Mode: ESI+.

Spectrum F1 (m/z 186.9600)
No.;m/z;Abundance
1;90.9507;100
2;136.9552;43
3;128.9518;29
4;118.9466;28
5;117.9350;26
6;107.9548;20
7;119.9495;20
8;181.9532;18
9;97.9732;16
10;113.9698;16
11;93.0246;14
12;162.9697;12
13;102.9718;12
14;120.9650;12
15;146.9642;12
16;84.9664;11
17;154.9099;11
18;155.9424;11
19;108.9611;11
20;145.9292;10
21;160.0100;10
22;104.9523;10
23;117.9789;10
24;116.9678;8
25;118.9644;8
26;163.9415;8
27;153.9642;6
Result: Likely inorganic or metal-containing ion. This scan alone may not settle the call. Retention 579 s.

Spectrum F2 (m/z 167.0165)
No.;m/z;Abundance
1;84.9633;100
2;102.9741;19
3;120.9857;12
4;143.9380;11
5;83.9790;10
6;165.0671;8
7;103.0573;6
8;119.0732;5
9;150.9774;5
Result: Likely inorganic or metal-containing ion. Retention 111 s.

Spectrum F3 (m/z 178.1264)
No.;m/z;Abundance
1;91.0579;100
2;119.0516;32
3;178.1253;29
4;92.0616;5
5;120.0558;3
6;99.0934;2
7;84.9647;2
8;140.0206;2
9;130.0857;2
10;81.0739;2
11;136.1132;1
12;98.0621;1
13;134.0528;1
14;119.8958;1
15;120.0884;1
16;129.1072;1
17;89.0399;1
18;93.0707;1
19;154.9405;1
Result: Mass differences fit C3H9N to 119.0516. Ranked ion formulas (unconfirmed): C8H20NOS+ (score 0.57, explains 55%). Top candidate: [M+H]+ of C8H19NOS. Under C8H20NOS+: fragment formulas: 119.0516 C5H11OS+, 91.0579 C4H11S+. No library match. Retention 133 s.

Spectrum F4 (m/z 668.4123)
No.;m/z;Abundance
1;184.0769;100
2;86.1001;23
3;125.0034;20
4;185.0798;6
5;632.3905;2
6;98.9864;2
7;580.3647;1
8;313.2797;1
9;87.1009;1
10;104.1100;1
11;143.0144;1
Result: Ranked ion formulas (unconfirmed): C32H63NO11P+ (score 0.13, explains 73%). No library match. Retention 177 s.

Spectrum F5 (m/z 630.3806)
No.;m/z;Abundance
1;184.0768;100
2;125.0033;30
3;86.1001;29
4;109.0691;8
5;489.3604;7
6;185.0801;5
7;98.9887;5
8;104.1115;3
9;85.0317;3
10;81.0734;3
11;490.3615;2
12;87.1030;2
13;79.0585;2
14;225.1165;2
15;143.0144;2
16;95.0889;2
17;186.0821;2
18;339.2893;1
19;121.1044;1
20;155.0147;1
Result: Best ion formula, uncertain: C30H58NNaO9P+. Another ion of the same compound would help confirm this. Retention 202 s.

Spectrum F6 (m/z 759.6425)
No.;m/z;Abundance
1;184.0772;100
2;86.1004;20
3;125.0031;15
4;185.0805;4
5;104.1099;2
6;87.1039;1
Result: Formula: undetermined. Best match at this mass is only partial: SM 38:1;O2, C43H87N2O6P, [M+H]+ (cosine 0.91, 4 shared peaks). Retention 517 s.

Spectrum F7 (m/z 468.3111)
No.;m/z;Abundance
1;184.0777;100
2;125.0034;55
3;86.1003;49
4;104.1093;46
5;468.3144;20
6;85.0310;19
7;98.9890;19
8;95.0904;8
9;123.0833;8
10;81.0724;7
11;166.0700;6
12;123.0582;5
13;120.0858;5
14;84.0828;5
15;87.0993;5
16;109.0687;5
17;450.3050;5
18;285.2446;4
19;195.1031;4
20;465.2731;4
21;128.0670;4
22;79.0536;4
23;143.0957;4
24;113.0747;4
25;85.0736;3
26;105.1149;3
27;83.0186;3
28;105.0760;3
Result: Ion formula C22H47NO7P+; adduct and structure open. This scan alone may not settle the call. Some main peaks are unassigned, so the spectrum may be mixed. Retention 167 s.

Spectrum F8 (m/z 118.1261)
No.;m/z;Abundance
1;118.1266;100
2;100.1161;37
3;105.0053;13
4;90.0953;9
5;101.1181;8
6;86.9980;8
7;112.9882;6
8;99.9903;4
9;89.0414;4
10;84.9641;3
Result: Mass differences fit H2O to 100.1161, C2H4 to 90.0953. Formula: undetermined. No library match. Retention 19 s.

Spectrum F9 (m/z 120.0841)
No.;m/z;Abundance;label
1;103.0584;100;C5H11S+ (NH3 lost)
2;120.0846;64;C5H14NS+ precursor
3;105.0491;50;
4;95.0528;21;
5;93.0749;19;
6;91.0563;13;C4H11S+ (CH3N lost)
7;78.9889;13;
8;79.0575;6;
9;104.0654;6;
10;84.9631;6;
11;90.9486;4;
12;77.0412;3;
Result: Ion formula C5H14NS+; adduct and structure open. This scan alone may not settle the call. Retention 60 s.

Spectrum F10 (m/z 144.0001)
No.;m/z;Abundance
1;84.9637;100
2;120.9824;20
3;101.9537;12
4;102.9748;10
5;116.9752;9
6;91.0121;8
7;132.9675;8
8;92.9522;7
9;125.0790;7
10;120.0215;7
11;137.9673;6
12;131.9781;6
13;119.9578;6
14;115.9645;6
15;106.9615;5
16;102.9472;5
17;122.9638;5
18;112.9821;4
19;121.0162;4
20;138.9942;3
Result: Likely inorganic or metal-containing ion. This scan alone may not settle the call. Retention 551 s.

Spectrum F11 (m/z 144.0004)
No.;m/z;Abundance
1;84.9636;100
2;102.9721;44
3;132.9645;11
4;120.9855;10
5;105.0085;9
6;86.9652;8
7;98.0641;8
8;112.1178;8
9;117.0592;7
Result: Likely inorganic or metal-containing ion. Retention 42 s.

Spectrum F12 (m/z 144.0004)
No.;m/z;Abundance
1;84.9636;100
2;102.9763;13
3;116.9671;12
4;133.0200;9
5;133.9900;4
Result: Likely inorganic or metal-containing ion. This scan alone may not settle the call. Retention 80 s.

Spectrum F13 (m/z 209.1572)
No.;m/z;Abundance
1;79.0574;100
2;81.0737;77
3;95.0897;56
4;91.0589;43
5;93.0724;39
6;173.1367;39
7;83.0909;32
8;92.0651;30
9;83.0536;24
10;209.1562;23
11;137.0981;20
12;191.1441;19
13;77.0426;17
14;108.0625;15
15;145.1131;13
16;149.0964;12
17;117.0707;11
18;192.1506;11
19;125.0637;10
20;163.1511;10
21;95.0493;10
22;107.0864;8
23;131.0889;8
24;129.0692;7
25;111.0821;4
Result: Mass differences fit 2 H2O to 173.1367, CH2O2 to 163.1511. Formula: undetermined. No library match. Retention 250 s.

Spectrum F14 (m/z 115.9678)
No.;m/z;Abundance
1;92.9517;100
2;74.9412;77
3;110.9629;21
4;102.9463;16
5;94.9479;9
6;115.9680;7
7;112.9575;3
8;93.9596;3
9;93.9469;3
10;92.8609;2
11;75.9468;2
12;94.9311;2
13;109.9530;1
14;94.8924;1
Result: Likely inorganic or metal-containing ion. Retention 537 s.

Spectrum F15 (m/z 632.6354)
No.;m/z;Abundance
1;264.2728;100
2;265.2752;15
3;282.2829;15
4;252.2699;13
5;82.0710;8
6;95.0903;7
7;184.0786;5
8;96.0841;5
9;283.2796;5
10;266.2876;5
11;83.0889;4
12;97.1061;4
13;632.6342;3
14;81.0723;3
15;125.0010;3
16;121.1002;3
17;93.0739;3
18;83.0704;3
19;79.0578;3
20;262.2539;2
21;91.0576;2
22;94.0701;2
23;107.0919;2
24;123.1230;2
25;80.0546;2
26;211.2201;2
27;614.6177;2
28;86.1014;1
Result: Best ion formula, uncertain: C42H82NO2+. Another ion of the same compound would help confirm this. Some main peaks are unassigned, so the spectrum may be mixed. Retention 467 s.

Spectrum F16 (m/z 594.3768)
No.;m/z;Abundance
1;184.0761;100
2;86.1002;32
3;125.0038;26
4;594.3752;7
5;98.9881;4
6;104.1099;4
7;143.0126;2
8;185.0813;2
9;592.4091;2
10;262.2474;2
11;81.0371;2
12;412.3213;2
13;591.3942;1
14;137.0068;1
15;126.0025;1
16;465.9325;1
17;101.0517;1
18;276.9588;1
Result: Likely the lipid PC 21:1;O (C29H57NO9P, [M]+). Retention 526 s.

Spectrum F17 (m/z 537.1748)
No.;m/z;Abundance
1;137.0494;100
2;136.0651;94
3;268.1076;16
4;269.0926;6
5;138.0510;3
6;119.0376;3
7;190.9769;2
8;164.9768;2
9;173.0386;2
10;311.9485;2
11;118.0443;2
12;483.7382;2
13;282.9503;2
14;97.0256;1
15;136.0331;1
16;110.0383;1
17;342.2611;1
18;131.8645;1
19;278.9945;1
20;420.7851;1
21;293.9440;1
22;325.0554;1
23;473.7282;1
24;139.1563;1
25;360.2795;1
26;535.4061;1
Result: Best ion formula, uncertain: C20H25N8O10+. Another ion of the same compound would help confirm this. Some main peaks are unassigned, so the spectrum may be mixed. Retention 44 s.

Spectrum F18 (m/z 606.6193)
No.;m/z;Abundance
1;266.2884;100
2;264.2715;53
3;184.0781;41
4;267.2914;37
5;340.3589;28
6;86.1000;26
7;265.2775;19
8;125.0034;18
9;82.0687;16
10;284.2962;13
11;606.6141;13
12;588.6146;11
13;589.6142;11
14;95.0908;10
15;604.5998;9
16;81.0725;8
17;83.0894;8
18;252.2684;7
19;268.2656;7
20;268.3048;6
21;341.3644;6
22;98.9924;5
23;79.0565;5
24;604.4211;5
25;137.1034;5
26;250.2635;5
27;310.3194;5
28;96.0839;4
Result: Best ion formula, uncertain: C40H80NO2+. This scan alone may not settle the call. Some main peaks are unassigned, so the spectrum may be mixed. Retention 446 s.

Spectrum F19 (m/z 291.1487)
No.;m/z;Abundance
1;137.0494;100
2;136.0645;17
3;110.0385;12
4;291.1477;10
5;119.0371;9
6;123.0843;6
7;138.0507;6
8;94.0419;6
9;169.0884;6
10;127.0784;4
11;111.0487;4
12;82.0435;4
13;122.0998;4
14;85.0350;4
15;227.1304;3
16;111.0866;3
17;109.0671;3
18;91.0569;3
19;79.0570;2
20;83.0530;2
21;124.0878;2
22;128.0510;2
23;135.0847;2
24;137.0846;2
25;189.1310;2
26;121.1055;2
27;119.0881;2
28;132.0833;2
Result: Best ion formula, uncertain: C14H19N4O3+. This scan alone may not settle the call. Some main peaks are unassigned, so the spectrum may be mixed. Retention 140 s.

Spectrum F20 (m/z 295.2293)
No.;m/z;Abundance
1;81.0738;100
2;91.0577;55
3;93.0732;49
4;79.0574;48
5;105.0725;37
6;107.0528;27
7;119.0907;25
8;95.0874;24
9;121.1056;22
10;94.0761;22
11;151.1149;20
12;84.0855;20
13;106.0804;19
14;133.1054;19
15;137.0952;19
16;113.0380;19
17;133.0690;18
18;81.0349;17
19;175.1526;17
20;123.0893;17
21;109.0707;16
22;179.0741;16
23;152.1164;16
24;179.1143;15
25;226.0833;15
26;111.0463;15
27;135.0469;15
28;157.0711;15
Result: Best ion formula, uncertain: C18H31O3+. Some main peaks are unassigned, so the spectrum may be mixed. Retention 152 s.

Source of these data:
Species: Mus musculus
Instrument: maXis
Material: heart tissue
Health: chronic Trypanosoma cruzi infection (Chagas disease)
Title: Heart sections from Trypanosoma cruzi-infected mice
